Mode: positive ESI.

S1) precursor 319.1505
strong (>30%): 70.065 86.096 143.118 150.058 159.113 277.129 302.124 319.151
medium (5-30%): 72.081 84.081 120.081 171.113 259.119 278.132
Mass differences fit NH3 to 302.124, C6H8O6 to 143.118. By mass alone: 120.081 C8H10N+, 86.096 C5H12N+, 84.081 C5H10N+, 72.081 C4H10N+, 70.065 C4H8N+. Candidate ion formulas, none certain: C13H23N2O7+ 0.64. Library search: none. Elutes at 106 s.

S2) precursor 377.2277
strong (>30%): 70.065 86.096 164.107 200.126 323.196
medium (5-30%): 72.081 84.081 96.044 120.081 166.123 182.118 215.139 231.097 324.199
Mass differences fit 3 H2O to 323.196. Main product ions: 323.196 C17H27N2O4+, 166.123 C10H16NO+, 164.107 C10H14NO+, 86.096 C5H12N+, 72.081 C4H10N+, 70.065 C4H8N+. Ion C17H33N2O7+, likely [M+H]+ of C17H32N2O7; structure open. Elutes at 107 s.

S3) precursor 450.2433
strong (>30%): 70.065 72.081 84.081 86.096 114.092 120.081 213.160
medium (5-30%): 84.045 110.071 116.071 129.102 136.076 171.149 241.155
By mass alone: 120.081 C8H10N+, 86.096 C5H12N+, 84.081 C5H10N+, 72.081 C4H10N+, 70.065 C4H8N+. Formula: undetermined. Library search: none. Elutes at 108 s.

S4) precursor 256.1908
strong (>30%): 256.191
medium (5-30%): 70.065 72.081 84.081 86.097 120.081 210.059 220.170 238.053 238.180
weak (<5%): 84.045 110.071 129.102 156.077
Mass differences fit H2O to 238.180, 2 H2O to 220.170. Main product ions: 238.180 C14H24NO2+, 220.170 C14H22NO+, 120.081 C8H10N+, 86.097 C5H12N+, 84.081 C5H10N+, 70.065 C4H8N+. Ion formula probably C14H26NO3+. Elutes at 108 s.

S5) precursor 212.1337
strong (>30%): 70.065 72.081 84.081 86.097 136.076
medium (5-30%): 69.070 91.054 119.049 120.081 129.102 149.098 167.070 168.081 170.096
Formula: undetermined. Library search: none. Elutes at 109 s.

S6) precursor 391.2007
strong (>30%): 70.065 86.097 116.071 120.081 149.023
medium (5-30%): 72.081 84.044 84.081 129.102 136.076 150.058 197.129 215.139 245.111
Ion C19H27N4O5+, likely [M+H]+ of C19H26N4O5; structure open. This scan alone may not settle the call. Elutes at 109 s.
Candidates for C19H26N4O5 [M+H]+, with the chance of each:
  Pro-Phe-Gln, NC(=O)CCC(NC(=O)C(Cc1ccccc1)NC(=O)C1CCCN1)C(=O)O, p=0.06
  Pro-Gln-Phe, NC(=O)CCC(NC(=O)C1CCCN1)C(=O)NC(Cc1ccccc1)C(=O)O, p=0.05
  not listed, p=0.89

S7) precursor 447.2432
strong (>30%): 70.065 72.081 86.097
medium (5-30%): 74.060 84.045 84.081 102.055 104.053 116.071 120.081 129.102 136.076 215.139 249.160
Ion C19H35N4O8+, likely [M+H]+ of C19H34N4O8; structure open. This scan alone may not settle the call. Elutes at 109 s.

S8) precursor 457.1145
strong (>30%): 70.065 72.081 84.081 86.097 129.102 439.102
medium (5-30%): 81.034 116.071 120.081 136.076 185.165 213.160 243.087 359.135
Mass differences fit H2O to 439.102. Tentatively flavin mononucleotide, Cc1cc2nc3c(O)nc(=O)nc-3n(CC(O)C(O)C(O)COP(=O)(O)O)c2cc1C (C17H21N4O9P, [M+H]+). Elutes at 110 s.
Candidates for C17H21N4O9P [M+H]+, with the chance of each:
  flavin mononucleotide, Cc1cc2nc3c(O)nc(=O)nc-3n(CC(O)C(O)C(O)COP(=O)(O)O)c2cc1C, p=0.55
  Cc1cc2nc3c(=O)[nH]c(=O)nc-3n(CC(O)C(OP(=O)(O)O)C(O)CO)c2cc1C, p=0.11
  Cc1cc2nc3c(=O)[nH]c(=O)nc-3n(CC(O)C(O)C(CO)OP(=O)(O)O)c2cc1C, p=0.07
  Cc1ccc2c(nc3c(=O)[nH]c(=O)nc-3n2CC(O)C(O)C(O)COP(=O)(O)O)c1C, p=0.06
  Cc1cc2nc3c(=O)n(P(=O)(O)O)c(=O)nc-3n(CC(O)C(O)C(O)CO)c2cc1C, p=0.05
  not listed, p=0.16

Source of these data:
Sample origin: Mus musculus
MS platform: Q-Exactive
Preparation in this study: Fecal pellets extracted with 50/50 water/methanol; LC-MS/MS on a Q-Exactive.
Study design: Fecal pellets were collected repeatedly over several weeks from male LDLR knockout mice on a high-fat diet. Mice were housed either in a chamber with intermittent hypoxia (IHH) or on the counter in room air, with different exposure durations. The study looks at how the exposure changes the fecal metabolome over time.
Latitude and longitude as deposited: 32.84 N, 117.26 W
Medium: high-fat diet
Cage: 3
Time: collection 1
Dose: 8 weeks
Setting: On counter
Material: feces
Extract: 50/50 water/methanol
Genotype: LDLR knockout
Treatment: room air control
Data set: Mouse Fecal Metabolites
